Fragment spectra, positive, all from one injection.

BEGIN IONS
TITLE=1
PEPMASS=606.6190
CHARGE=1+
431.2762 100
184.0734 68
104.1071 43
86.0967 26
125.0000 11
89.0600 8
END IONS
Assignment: Small ions: 104.1071 C5H14NO+, 89.0600 C4H9O2+, 86.0967 C5H12N+. Often a marker: 104.1071 (choline); isomers are possible. No confident formula. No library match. Observed at 5.2 min.

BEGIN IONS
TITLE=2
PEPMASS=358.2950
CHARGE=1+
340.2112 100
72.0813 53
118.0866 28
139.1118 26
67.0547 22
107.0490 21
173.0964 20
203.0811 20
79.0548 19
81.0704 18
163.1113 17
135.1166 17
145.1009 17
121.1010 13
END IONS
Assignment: Composition C20H40NO4+; not identified further. This scan alone may not settle the call. Estimated probability 0.91. Observed at 5.2 min.
Peaks: 67.0547 C5H7+ | 72.0813 C4H10N+ | 79.0548 C6H7+ | 81.0704 C6H9+ | 107.0490 C7H7O+ | 118.0866 C5H12NO2+ | 121.1010 C9H13+ | 135.1166 C10H15+ | 139.1118 C9H15O+ | 145.1009 C11H13+ | 163.1113 C11H15O+ | 173.0964 C12H13O+

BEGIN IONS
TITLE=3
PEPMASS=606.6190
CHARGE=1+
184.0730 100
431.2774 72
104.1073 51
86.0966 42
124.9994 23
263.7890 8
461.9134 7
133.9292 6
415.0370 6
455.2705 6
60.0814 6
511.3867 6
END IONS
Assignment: Small ions: 104.1073 C5H14NO+, 86.0966 C5H12N+, 60.0814 C3H10N+. Often a marker: 104.1073 (choline); isomers are possible. No confident formula. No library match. Observed at 5.2 min.

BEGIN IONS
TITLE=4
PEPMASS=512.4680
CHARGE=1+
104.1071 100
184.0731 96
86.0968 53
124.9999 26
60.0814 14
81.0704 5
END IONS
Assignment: Small ions: 104.1071 C5H14NO+, 86.0968 C5H12N+, 81.0704 C6H9+, 60.0814 C3H10N+. Often a marker: 104.1071 (choline); isomers are possible. No confident formula. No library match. Observed at 5.2 min.

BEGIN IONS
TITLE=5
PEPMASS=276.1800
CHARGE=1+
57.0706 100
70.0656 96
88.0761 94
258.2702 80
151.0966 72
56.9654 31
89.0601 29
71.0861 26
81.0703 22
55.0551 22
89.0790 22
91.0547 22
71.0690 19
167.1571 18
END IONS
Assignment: Composition C13H26NO5+; not identified further. This scan alone may not settle the call. Estimated probability 0.94. Observed at 5.2 min.
Peaks: 55.0551 C4H7+ | 57.0706 C4H9+ | 70.0656 C4H8N+ | 71.0861 C5H11+ | 81.0703 C6H9+ | 88.0761 C4H10NO+ | 89.0601 C4H9O2+ | 91.0547 C7H7+ | 151.0966 C6H15O4+

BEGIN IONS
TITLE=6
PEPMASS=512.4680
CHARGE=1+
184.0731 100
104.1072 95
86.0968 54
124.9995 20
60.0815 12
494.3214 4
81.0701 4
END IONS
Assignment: Small ions: 104.1072 C5H14NO+, 86.0968 C5H12N+, 60.0815 C3H10N+. Often a marker: 104.1072 (choline); isomers are possible. No confident formula. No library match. Observed at 5.3 min.

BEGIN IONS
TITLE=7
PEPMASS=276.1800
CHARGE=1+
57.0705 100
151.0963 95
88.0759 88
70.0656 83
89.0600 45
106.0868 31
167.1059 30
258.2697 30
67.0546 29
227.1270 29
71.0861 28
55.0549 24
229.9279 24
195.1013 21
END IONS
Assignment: Tentative composition C13H26NO5+. Estimated probability 0.53. Observed at 5.3 min.
Peaks: 55.0549 C4H7+ | 57.0705 C4H9+ | 67.0546 C5H7+ | 71.0861 C5H11+ | 89.0600 C4H9O2+ | 151.0963 C6H15O4+ | 167.1059 C10H15O2+ | 195.1013 C11H15O3+ | 227.1270 C12H19O4+

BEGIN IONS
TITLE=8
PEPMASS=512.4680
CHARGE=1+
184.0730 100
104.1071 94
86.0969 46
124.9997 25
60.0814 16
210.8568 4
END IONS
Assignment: Small ions: 104.1071 C5H14NO+, 86.0969 C5H12N+, 60.0814 C3H10N+. Often a marker: 104.1071 (choline); isomers are possible. No confident formula. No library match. Observed at 5.3 min.

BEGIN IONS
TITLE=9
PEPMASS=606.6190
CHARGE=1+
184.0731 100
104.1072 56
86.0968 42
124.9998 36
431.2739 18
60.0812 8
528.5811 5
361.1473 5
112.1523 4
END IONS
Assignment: Small ions: 104.1072 C5H14NO+, 86.0968 C5H12N+, 60.0812 C3H10N+. Often a marker: 104.1072 (choline); isomers are possible. No confident formula. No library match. Observed at 5.3 min.

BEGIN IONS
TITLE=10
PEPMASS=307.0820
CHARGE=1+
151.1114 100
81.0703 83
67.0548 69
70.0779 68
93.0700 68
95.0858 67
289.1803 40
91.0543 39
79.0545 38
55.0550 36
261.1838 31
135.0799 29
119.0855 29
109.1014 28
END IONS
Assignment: Tentative composition C15H15O7+. The call may need more than this one scan. Estimated probability 0.72. Observed at 5.3 min.
Peaks: 55.0550 C4H7+ | 67.0548 C5H7+ | 79.0545 C6H7+ | 81.0703 C6H9+ | 91.0543 C7H7+ | 93.0700 C7H9+ | 95.0858 C7H11+ | 119.0855 C9H11+ | 135.0799 C9H11O+

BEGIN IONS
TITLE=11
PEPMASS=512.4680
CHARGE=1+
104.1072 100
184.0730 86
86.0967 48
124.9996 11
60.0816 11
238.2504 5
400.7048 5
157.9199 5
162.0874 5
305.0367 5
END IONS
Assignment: Small ions: 104.1072 C5H14NO+, 86.0967 C5H12N+, 60.0816 C3H10N+. Often a marker: 104.1072 (choline); isomers are possible. No confident formula. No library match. Observed at 5.3 min.

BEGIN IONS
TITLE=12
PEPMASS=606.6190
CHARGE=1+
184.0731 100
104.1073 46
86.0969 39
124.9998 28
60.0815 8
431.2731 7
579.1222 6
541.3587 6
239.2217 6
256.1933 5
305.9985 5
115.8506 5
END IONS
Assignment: Small ions: 104.1073 C5H14NO+, 86.0969 C5H12N+, 60.0815 C3H10N+. Often a marker: 104.1073 (choline); isomers are possible. No confident formula. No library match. Observed at 5.3 min.

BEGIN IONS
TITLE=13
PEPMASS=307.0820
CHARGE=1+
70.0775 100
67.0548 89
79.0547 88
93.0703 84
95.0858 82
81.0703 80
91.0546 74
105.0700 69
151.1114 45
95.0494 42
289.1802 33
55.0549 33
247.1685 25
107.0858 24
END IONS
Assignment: Tentative composition C15H15O7+. The call may need more than this one scan. Estimated probability 0.58. Observed at 5.3 min.
Peaks: 55.0549 C4H7+ | 67.0548 C5H7+ | 79.0547 C6H7+ | 81.0703 C6H9+ | 91.0546 C7H7+ | 93.0703 C7H9+ | 95.0494 C6H7O+ | 95.0858 C7H11+ | 105.0700 C8H9+ | 107.0858 C8H11+

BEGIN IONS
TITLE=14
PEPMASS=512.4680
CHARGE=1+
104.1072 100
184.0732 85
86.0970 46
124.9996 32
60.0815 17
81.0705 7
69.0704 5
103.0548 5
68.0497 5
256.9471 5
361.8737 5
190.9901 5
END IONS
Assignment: Small ions: 104.1072 C5H14NO+, 103.0548 C8H7+, 86.0970 C5H12N+, 81.0705 C6H9+, 69.0704 C5H9+, 60.0815 C3H10N+. Often a marker: 104.1072 (choline); isomers are possible. No confident formula. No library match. Observed at 5.3 min.

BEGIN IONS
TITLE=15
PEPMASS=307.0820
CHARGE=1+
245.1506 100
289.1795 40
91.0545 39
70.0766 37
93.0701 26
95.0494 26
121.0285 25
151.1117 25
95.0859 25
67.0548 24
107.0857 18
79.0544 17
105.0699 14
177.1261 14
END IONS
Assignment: Small ions: 107.0857 C8H11+, 95.0859 C7H11+, 93.0701 C7H9+, 91.0545 C7H7+, 79.0544 C6H7+, 67.0548 C5H7+. Often a marker: 91.0545 (benzyl or tropylium); isomers are possible. No confident formula. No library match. Observed at 5.3 min.

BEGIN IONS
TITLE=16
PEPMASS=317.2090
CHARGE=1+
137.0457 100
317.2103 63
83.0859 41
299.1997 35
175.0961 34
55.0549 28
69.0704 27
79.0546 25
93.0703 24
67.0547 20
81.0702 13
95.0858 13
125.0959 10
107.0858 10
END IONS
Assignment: Composition C20H29O3+; not identified further. This scan alone may not settle the call. Estimated probability 0.97. Observed at 5.3 min.
Peaks: 55.0549 C4H7+ | 67.0547 C5H7+ | 69.0704 C5H9+ | 79.0546 C6H7+ | 81.0702 C6H9+ | 83.0859 C6H11+ | 93.0703 C7H9+ | 95.0858 C7H11+ | 107.0858 C8H11+ | 125.0959 C8H13O+ | 299.1997 C20H27O2+ | 317.2103 C20H29O3+ precursor
Chance of each structure: Prostaglandin E2, CCCCCC(O)C=CC1C(O)CC(=O)C1CC=CCCCC(=O)O as [M+H-2H2O]+: 0.13 | 5,8-diepi-5-A2-IsoP, CCCCCC=CCC1C=CC(=O)C1C=CC(O)CCCC(=O)O as [M+H-H2O]+: 0.03 | none of these: 0.84

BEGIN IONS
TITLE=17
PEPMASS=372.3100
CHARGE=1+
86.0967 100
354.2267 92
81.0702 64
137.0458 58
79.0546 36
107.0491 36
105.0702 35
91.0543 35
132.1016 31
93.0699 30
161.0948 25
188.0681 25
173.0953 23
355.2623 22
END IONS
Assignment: Tentative composition C21H42NO4+. This scan alone may not settle the call. Estimated probability 0.73. Observed at 5.3 min.
Peaks: 79.0546 C6H7+ | 81.0702 C6H9+ | 86.0967 C5H12N+ | 91.0543 C7H7+ | 93.0699 C7H9+ | 105.0702 C8H9+ | 107.0491 C7H7O+ | 132.1016 C6H14NO2+ | 173.0953 C12H13O+

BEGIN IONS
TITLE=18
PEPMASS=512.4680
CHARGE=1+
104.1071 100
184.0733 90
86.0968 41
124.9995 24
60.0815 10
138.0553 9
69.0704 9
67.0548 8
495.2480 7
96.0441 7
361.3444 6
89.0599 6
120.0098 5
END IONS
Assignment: Small ions: 104.1071 C5H14NO+, 89.0599 C4H9O2+, 86.0968 C5H12N+, 69.0704 C5H9+, 67.0548 C5H7+, 60.0815 C3H10N+. Often a marker: 104.1071 (choline); isomers are possible. No confident formula. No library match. Observed at 5.3 min.

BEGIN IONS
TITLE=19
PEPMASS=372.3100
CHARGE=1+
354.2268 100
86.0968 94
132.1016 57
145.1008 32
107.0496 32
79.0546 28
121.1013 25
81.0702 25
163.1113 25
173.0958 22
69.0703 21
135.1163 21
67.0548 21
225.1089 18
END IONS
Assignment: Tentative composition C21H42NO4+. This scan alone may not settle the call. Estimated probability 0.84. Observed at 5.3 min.
Peaks: 67.0548 C5H7+ | 69.0703 C5H9+ | 79.0546 C6H7+ | 81.0702 C6H9+ | 86.0968 C5H12N+ | 107.0496 C7H7O+ | 121.1013 C9H13+ | 132.1016 C6H14NO2+ | 135.1163 C10H15+ | 145.1008 C11H13+ | 163.1113 C11H15O+ | 173.0958 C12H13O+

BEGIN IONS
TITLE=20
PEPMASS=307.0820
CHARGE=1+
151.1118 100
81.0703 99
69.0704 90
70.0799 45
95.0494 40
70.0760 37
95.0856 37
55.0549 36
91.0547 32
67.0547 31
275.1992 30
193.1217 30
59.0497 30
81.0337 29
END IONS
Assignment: Tentative composition C16H11N4O3+. The call may need more than this one scan. Observed at 5.4 min.

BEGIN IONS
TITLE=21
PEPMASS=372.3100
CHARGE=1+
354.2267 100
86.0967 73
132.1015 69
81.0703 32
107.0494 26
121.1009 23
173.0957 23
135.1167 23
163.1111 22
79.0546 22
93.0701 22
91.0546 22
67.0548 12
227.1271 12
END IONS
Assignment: Tentative composition C21H42NO4+. This scan alone may not settle the call. Estimated probability 0.85. Observed at 5.4 min.
Peaks: 67.0548 C5H7+ | 79.0546 C6H7+ | 81.0703 C6H9+ | 86.0967 C5H12N+ | 91.0546 C7H7+ | 93.0701 C7H9+ | 107.0494 C7H7O+ | 121.1009 C9H13+ | 132.1015 C6H14NO2+ | 135.1167 C10H15+ | 163.1111 C11H15O+ | 173.0957 C12H13O+

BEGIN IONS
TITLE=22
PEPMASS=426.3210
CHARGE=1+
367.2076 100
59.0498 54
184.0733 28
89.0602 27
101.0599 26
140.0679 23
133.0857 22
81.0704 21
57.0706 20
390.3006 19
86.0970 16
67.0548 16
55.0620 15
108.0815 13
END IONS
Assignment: Composition C24H44NO5+; not identified further. This scan alone may not settle the call. Estimated probability 0.97. Observed at 5.4 min.
Peaks: 57.0706 C4H9+ | 59.0498 C3H7O+ | 67.0548 C5H7+ | 81.0704 C6H9+ | 101.0599 C5H9O2+ | 390.3006 C24H40NO3+

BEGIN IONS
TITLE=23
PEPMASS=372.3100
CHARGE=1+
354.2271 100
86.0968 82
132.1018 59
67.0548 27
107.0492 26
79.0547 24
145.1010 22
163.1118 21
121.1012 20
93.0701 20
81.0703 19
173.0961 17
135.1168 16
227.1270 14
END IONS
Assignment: Tentative composition C21H42NO4+. This scan alone may not settle the call. Estimated probability 0.85. Observed at 5.4 min.
Peaks: 67.0548 C5H7+ | 79.0547 C6H7+ | 81.0703 C6H9+ | 86.0968 C5H12N+ | 93.0701 C7H9+ | 107.0492 C7H7O+ | 121.1012 C9H13+ | 132.1018 C6H14NO2+ | 135.1168 C10H15+ | 145.1010 C11H13+ | 163.1118 C11H15O+ | 173.0961 C12H13O+

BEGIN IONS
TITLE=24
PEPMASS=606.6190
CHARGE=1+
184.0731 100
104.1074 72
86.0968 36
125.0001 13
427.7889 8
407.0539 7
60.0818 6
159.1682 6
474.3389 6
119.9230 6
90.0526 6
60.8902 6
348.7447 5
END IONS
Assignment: Small ions: 104.1074 C5H14NO+, 86.0968 C5H12N+, 60.0818 C3H10N+. Often a marker: 104.1074 (choline); isomers are possible. No confident formula. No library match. Observed at 5.4 min.

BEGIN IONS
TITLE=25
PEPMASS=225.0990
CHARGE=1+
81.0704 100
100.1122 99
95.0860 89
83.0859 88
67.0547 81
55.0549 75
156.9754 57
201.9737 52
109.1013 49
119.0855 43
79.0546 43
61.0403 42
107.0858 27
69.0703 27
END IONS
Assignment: Small ions: 109.1013 C8H13+, 107.0858 C8H11+, 100.1122 C6H14N+, 95.0860 C7H11+, 83.0859 C6H11+, 81.0704 C6H9+, 79.0546 C6H7+, 69.0703 C5H9+, 67.0547 C5H7+, 55.0549 C4H7+. No confident formula. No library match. Observed at 5.4 min.

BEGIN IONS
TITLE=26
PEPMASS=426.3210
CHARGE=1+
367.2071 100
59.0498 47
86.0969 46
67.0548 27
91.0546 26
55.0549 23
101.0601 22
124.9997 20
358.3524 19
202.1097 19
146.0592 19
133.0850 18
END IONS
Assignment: Composition C24H44NO5+; not identified further. Likely class: Steroids and steroid derivatives. This scan alone may not settle the call. Estimated probability 0.95. Observed at 5.4 min.
Peaks: 55.0549 C4H7+ | 59.0498 C3H7O+ | 67.0548 C5H7+ | 91.0546 C7H7+ | 101.0601 C5H9O2+

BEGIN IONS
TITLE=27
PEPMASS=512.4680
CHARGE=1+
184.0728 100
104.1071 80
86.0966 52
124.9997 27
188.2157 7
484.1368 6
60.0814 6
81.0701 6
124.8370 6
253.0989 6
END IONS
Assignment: Small ions: 104.1071 C5H14NO+, 86.0966 C5H12N+, 81.0701 C6H9+, 60.0814 C3H10N+. Often a marker: 104.1071 (choline); isomers are possible. No confident formula. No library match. Observed at 5.4 min.

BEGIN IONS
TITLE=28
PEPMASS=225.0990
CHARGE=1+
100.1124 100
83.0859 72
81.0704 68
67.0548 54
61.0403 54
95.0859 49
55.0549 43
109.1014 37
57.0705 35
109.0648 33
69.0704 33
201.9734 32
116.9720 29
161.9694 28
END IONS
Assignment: Small ions: 109.1014 C8H13+, 100.1124 C6H14N+, 95.0859 C7H11+, 83.0859 C6H11+, 81.0704 C6H9+, 69.0704 C5H9+, 67.0548 C5H7+, 57.0705 C4H9+, 55.0549 C4H7+. No confident formula. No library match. Observed at 5.4 min.

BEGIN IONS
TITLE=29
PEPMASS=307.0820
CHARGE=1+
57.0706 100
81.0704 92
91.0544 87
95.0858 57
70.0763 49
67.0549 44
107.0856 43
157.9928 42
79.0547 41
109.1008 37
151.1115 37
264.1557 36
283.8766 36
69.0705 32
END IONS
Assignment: Tentative composition C15H15O7+. The call may need more than this one scan. Estimated probability 0.69. Observed at 5.4 min.
Peaks: 57.0706 C4H9+ | 67.0549 C5H7+ | 69.0705 C5H9+ | 79.0547 C6H7+ | 81.0704 C6H9+ | 91.0544 C7H7+ | 95.0858 C7H11+ | 107.0856 C8H11+

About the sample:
Organism or sample type: Papio
Acquired on: Q Exactive
Preparation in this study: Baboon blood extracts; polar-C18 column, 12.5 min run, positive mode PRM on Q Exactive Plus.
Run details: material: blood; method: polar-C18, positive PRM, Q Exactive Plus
Title: Massive UTEP BB Pos PRM 04192019
